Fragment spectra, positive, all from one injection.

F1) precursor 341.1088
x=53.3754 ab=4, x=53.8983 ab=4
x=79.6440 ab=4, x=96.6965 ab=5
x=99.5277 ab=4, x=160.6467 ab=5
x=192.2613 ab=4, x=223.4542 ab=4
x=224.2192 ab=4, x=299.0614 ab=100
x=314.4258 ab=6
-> Reads as siloxane background ion. This scan alone may not settle the call. RT = 167 s

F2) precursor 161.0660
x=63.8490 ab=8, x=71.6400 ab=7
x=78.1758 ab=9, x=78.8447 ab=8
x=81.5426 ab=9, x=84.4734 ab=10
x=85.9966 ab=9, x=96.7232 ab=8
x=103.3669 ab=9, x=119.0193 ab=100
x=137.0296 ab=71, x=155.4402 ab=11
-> Likely magnesium adduct ion: MgC5H13O4+. This scan alone may not settle the call. RT = 165 s

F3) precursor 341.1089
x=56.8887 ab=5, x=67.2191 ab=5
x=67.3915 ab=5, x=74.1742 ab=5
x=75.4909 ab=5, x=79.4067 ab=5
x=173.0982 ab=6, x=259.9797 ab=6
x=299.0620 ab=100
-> Reads as siloxane background ion. This scan alone may not settle the call. RT = 176 s

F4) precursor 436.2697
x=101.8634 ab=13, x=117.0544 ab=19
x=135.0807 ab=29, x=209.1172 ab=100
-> Main product ions: 209.1172 C12H17O3+, 135.0807 C9H11O+, 117.0544 C5H9O3+. [M+NH4]+ of C24H34O6, probably CC(C)OCC(O)COc1ccc(C(C)(C)c2ccc(OCC(O)CO)cc2)cc1. Likely class: Benzene and substituted derivatives. RT = 166 s.
Structure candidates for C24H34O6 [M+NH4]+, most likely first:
- 0.78 CC(C)OCC(O)COc1ccc(C(C)(C)c2ccc(OCC(O)CO)cc2)cc1
- 0.22 something else

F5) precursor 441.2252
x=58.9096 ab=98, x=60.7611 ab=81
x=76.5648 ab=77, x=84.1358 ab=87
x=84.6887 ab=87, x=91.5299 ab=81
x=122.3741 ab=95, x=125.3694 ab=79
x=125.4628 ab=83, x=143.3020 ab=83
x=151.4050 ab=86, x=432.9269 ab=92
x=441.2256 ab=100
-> Tentative composition C24H34NaO6+. This scan alone may not settle the call. Much of the strong signal is not assigned to this ion. RT = 181 s

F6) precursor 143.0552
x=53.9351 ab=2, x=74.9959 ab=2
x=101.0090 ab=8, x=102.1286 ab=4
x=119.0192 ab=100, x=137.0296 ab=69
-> Likely magnesium adduct ion: MgC5H11O3+. RT = 178 s

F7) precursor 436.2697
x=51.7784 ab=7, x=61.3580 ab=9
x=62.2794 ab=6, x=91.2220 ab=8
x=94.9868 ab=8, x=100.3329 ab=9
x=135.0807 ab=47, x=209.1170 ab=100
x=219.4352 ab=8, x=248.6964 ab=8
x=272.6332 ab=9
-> Fragments: 209.1170 C12H17O3+, 135.0807 C9H11O+. Tentative composition C24H38NO6+. RT = 184 s

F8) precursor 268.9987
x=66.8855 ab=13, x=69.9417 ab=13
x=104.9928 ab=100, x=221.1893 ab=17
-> Likely salt cluster ion: C6H9O6Na4+. This scan alone may not settle the call. The spectrum may be mixed. RT = 172 s

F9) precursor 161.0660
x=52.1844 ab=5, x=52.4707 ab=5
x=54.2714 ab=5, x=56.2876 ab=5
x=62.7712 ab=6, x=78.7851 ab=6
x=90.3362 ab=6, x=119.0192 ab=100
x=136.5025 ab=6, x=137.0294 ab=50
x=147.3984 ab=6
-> Likely magnesium adduct ion: MgC5H13O4+. RT = 175 s

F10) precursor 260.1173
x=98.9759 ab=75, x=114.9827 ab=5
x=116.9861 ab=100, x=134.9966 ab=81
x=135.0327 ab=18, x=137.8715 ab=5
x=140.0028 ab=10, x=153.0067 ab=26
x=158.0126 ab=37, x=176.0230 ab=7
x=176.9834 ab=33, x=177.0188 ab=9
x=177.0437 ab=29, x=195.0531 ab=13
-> Likely calcium adduct ion: CaC10H22NO4+. RT = 182 s

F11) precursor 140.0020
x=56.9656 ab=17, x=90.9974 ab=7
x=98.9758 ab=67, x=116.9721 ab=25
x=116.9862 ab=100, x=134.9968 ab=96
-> Reads as inorganic or metal-containing ion. RT = 186 s

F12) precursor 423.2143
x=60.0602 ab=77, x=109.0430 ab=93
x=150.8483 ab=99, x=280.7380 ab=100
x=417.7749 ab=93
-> Tentative composition C24H32NaO5+. Another ion of the same compound would help confirm this. Much of the strong signal is not assigned to this ion. RT = 169 s

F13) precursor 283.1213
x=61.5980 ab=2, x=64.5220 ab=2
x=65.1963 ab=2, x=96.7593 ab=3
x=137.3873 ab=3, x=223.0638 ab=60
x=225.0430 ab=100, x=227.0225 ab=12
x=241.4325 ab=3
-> Reads as siloxane background ion. RT = 170 s

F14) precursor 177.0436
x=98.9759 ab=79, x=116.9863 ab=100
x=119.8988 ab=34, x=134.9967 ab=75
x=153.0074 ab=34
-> Likely calcium adduct ion: CaC5H13O4+. RT = 186 s

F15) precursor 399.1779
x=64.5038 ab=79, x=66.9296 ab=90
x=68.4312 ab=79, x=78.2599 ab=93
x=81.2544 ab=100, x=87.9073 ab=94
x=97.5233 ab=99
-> Tentative composition C21H28NaO6+. Another ion of the same compound would help confirm this. Much of the strong signal is not assigned to this ion. RT = 167 s

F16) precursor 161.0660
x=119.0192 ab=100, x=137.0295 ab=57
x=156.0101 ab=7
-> Likely magnesium adduct ion: MgC5H13O4+. This scan alone may not settle the call. RT = 184 s

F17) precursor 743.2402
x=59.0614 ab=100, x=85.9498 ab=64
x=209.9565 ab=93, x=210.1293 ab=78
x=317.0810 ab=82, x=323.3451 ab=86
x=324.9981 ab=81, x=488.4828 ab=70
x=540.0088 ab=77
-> Tentative composition C33H43O19+. This scan alone may not settle the call. Much of the strong signal is not assigned to this ion. RT = 174 s

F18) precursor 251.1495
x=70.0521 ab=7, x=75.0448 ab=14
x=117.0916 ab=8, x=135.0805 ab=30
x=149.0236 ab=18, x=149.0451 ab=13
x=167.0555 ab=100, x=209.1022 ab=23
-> No formula scored well. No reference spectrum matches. The spectrum may be mixed. RT = 178 s

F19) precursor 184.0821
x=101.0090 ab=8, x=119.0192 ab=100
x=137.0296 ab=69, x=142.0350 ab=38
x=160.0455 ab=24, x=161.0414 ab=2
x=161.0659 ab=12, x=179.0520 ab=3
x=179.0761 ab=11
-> Likely magnesium adduct ion: MgC7H14NO3+. RT = 185 s

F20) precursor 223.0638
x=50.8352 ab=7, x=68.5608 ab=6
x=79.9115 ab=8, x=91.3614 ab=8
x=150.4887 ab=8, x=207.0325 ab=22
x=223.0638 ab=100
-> Tentative composition C9H19S3+. This scan alone may not settle the call. RT = 175 s

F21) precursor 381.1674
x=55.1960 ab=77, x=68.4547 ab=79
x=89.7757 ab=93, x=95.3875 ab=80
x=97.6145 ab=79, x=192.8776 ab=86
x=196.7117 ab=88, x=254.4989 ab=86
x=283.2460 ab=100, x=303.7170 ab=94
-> Composition C21H26NaO5+; not identified further. Another ion of the same compound would help confirm this. Much of the strong signal is not assigned to this ion. RT = 183 s

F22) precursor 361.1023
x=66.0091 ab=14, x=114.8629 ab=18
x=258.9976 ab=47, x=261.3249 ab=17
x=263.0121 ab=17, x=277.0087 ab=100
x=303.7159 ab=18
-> No formula scored well. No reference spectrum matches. RT = 179 s

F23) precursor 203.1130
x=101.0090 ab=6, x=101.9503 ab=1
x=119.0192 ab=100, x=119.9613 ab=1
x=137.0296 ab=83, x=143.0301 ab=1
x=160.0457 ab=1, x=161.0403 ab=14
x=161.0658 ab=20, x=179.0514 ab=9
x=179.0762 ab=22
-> Likely magnesium adduct ion: MgC8H19O4+. RT = 186 s

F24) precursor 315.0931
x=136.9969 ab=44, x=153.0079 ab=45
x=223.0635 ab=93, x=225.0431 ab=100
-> Reads as siloxane background ion. This scan alone may not settle the call. RT = 178 s

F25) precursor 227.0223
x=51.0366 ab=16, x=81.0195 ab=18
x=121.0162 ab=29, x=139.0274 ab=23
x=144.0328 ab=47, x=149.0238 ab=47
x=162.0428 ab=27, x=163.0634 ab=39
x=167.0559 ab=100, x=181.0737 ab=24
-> Reads as siloxane background ion. This scan alone may not settle the call. The spectrum may be mixed. RT = 181 s

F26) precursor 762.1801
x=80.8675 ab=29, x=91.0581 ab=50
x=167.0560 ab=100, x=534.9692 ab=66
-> Reads as siloxane background ion. RT = 168 s

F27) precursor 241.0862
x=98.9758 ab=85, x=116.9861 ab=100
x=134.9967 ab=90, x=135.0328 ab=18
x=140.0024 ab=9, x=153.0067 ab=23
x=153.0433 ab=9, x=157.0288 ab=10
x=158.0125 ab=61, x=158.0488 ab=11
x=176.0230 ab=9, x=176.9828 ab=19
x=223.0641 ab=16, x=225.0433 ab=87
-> Likely calcium adduct ion: CaC9H17N2O3+. The spectrum may be mixed. RT = 187 s

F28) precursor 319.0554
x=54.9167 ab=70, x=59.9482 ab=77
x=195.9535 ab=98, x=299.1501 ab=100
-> Reads as inorganic or metal-containing ion. RT = 179 s

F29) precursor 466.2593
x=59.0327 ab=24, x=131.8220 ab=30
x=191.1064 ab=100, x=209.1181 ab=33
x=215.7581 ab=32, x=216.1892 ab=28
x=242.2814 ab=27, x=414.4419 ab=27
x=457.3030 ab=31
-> Tentative composition C28H36NO5+. Much of the strong signal is not assigned to this ion. RT = 186 s

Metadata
Organism: Homo sapiens
MS platform: Thermo Scientific Q Exactive Orbitrap
Clinical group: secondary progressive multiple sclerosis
Time: 6 months after transplantation
Material: cerebrospinal fluid
Treatment: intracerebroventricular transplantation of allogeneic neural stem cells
Method: lipidomics positive mode
This injection: time group: FU6
Project: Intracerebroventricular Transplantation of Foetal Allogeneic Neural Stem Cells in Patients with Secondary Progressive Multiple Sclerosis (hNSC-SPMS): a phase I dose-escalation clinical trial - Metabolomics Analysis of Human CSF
